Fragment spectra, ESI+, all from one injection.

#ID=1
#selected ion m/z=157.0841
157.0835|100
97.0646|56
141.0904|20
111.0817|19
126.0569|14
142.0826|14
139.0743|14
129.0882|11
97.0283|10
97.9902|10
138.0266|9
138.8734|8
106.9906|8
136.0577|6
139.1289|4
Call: Tentative composition C6H14NaO3+. Another ion of the same compound would help confirm this. RT = 120 s

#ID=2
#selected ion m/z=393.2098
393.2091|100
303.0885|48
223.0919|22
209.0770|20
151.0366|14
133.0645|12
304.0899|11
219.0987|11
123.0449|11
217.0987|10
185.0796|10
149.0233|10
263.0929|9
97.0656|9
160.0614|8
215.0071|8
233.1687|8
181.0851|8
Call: Fragments with one fitting formula: 123.0449 C7H7O2+, 97.0656 C6H9O+. RT = 149 s

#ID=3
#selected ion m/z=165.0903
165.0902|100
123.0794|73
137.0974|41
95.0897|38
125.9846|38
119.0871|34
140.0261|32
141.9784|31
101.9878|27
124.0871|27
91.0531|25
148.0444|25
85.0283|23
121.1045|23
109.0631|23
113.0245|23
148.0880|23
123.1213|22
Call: Tentative composition C10H13O2+. RT = 150 s

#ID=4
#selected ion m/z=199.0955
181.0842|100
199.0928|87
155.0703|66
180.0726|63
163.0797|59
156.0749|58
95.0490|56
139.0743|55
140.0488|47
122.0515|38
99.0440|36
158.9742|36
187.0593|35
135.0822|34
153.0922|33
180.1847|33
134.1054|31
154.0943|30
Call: Losses from the precursor: H2O to 181.0842, C2H4O2 to 139.0743. RT = 135 s

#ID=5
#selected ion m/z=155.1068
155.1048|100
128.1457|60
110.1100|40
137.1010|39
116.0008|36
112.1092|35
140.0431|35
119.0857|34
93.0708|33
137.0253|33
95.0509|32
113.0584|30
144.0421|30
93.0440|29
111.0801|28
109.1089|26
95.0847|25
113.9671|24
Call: Losses from the precursor: 2 H2O to 119.0857, C2H4O2 to 95.0847. Fragments with one fitting formula: 93.0708 C7H9+. RT = 142 s

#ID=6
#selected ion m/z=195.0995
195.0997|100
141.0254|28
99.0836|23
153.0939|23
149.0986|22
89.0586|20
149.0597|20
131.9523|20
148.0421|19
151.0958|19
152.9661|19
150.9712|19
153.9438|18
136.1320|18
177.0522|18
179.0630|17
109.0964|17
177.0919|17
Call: Fragments with one fitting formula: 89.0586 C4H9O2+. Often a marker: 89.0586 (polyethylene glycol unit); isomers are possible. RT = 131 s

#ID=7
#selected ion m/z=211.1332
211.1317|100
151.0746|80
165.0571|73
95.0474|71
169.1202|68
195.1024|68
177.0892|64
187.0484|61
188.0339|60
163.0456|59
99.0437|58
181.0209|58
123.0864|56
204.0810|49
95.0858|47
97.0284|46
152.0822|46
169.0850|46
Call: Tentative composition C12H19O3+. Some main peaks are unassigned, so the spectrum may be mixed. RT = 154 s

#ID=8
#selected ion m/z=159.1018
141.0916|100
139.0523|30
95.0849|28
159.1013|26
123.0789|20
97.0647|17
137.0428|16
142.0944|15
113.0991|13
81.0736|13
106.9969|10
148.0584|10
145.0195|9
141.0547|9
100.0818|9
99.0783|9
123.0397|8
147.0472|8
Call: C8H15O3+; most likely C8H14O3 as [M+H]+. No structure assigned. Confidence 0.71. RT = 146 s.
Peak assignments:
  m/z 95.0849 C7H11+ (loss of CH2O2 + H2O)
  m/z 97.0647 C6H9O+ (loss of C2H6O2)
  m/z 141.0916 C8H13O2+ (loss of H2O)
  m/z 159.1013 C8H15O3+ precursor

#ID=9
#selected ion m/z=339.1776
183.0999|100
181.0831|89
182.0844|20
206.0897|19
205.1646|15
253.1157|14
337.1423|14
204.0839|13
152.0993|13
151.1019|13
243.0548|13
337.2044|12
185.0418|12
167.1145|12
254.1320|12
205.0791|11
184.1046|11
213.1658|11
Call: Tentative composition C16H28NaO6+. RT = 136 s

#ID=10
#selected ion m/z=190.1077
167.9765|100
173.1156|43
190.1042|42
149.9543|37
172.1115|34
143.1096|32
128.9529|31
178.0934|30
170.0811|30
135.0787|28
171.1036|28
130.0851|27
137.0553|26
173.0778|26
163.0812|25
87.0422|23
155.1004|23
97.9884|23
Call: Tentative composition C8H16NO4+. Some main peaks are unassigned, so the spectrum may be mixed. RT = 129 s

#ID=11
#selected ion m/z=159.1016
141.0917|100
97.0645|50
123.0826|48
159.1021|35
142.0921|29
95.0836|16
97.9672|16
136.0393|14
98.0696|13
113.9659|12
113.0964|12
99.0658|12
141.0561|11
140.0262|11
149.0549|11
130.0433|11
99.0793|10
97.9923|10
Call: C8H15O3+; most likely C8H14O3 as [M+H]+. No structure assigned. RT = 128 s

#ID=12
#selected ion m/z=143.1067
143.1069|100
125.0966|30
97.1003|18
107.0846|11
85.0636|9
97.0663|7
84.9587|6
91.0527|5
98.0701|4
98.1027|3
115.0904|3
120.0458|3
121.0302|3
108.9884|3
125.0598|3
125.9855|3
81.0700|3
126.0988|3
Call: C8H15O2+; most likely C8H14O2 as [M+H]+. No structure assigned. This scan alone may not settle the call. Confidence 0.78. RT = 135 s.
Chance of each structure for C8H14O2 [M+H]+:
  CCCC1CCCC(=O)O1 (16%)
  5,7-dimethyloxepan-2-one, CC1CCC(=O)OC(C)C1 (11%)
  gamma-Octanolactone, CCCCC1CCC(=O)O1 (8%)
  not listed (65%)
Peak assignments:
  m/z 81.0700 C6H9+ (loss of C2H6O2)
  m/z 85.0636 C5H9O+ (loss of C3H6O)
  m/z 97.1003 C7H13+ (loss of CH2O2)
  m/z 107.0846 C8H11+ (loss of 2 H2O)
  m/z 125.0966 C8H13O+ (loss of H2O)
  m/z 143.1069 C8H15O2+ precursor

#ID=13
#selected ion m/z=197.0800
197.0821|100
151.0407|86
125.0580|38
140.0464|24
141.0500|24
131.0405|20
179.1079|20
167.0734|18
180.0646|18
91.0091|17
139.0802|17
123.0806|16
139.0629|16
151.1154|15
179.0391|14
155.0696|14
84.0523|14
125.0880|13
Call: Tentative composition C10H13O4+. Some main peaks are unassigned, so the spectrum may be mixed. RT = 148 s

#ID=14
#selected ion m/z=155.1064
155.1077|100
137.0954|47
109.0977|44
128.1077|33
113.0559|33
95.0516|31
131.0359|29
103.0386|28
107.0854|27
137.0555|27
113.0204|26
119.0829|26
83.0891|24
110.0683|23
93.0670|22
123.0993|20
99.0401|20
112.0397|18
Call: Composition C9H15O2+; not identified further. Some main peaks are unassigned, so the spectrum may be mixed. RT = 127 s

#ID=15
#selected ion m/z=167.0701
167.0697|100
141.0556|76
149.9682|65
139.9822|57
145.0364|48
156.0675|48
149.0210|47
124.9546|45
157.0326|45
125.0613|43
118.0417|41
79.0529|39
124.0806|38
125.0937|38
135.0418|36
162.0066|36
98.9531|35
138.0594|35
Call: Composition C9H11O3+; not identified further. Some main peaks are unassigned, so the spectrum may be mixed. RT = 127 s

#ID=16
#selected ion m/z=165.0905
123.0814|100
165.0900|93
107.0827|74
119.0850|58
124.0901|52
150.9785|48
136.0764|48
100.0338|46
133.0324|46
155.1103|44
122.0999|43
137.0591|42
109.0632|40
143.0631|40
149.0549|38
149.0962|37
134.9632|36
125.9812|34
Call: Tentative composition C10H13O2+. Some main peaks are unassigned, so the spectrum may be mixed. RT = 148 s

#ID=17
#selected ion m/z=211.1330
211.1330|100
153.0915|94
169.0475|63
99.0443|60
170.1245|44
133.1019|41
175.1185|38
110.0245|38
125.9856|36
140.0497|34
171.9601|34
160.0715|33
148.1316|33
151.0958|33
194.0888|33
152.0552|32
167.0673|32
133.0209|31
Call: Composition C12H19O3+; not identified further. Some main peaks are unassigned, so the spectrum may be mixed. RT = 147 s

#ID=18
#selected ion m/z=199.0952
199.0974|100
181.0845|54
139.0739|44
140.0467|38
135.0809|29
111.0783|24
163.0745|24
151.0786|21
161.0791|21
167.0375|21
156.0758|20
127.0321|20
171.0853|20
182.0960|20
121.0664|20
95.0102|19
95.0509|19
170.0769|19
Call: Tentative composition C10H15O4+. This scan alone may not settle the call. Some main peaks are unassigned, so the spectrum may be mixed. RT = 136 s

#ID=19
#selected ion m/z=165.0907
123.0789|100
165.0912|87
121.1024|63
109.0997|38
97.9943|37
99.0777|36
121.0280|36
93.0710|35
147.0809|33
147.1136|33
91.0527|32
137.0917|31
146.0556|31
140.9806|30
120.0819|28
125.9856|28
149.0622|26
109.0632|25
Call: Losses from the precursor: H2O to 147.0809, C2H2O to 123.0789. Fragments with one fitting formula: 93.0710 C7H9+. RT = 144 s

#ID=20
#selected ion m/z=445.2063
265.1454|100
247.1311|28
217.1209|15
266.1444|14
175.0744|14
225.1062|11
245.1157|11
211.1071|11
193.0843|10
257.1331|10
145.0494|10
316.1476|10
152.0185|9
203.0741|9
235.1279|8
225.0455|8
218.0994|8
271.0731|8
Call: C21H33O10+; most likely C21H32O10 as [M+H]+. No structure assigned. RT = 144 s

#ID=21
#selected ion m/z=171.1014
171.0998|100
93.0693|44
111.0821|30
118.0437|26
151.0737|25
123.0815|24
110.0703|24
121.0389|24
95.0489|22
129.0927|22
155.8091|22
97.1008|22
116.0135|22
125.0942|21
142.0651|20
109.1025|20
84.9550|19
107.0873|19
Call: Losses from the precursor: C2H2O3 to 97.1008. Fragments with one fitting formula: 123.0815 C8H11O+, 97.1008 C7H13+, 93.0693 C7H9+. RT = 120 s

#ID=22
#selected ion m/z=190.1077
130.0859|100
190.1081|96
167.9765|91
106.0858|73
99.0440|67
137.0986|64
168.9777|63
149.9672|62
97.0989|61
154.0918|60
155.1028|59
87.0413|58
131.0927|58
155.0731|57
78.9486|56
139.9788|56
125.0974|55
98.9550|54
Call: Composition C8H16NO4+; not identified further. Some main peaks are unassigned, so the spectrum may be mixed. RT = 133 s

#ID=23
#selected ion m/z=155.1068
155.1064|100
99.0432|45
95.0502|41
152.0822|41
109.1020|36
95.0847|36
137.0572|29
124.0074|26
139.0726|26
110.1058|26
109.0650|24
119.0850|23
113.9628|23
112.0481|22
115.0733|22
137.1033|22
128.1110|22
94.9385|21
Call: Composition C9H15O2+; not identified further. RT = 136 s

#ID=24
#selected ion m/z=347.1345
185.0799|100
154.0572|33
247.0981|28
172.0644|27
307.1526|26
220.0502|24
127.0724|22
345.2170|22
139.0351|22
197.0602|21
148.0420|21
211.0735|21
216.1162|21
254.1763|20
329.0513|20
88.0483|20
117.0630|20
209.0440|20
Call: Tentative composition C15H23O9+. This scan alone may not settle the call. Some main peaks are unassigned, so the spectrum may be mixed. RT = 132 s

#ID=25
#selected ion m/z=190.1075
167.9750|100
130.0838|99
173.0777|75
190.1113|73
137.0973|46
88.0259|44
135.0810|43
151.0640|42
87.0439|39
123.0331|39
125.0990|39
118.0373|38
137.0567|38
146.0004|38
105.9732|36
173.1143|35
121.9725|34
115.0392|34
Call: Fragments with one fitting formula: 115.0392 C5H7O3+, 87.0439 C4H7O2+. RT = 136 s

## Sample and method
Organism or sample type: Homo sapiens
Instrument: maXis
Study design: MS/MS data were collected from the skin of people living in towns and from surfaces in their homes (walls and floors of living room, bedroom, kitchen and bathroom). The study looks at how urbanization and house features shape the chemistry of skin and the built environment.
Sample: material: house floor surface swab
Title: Amazon urbanization skin and environmental samples
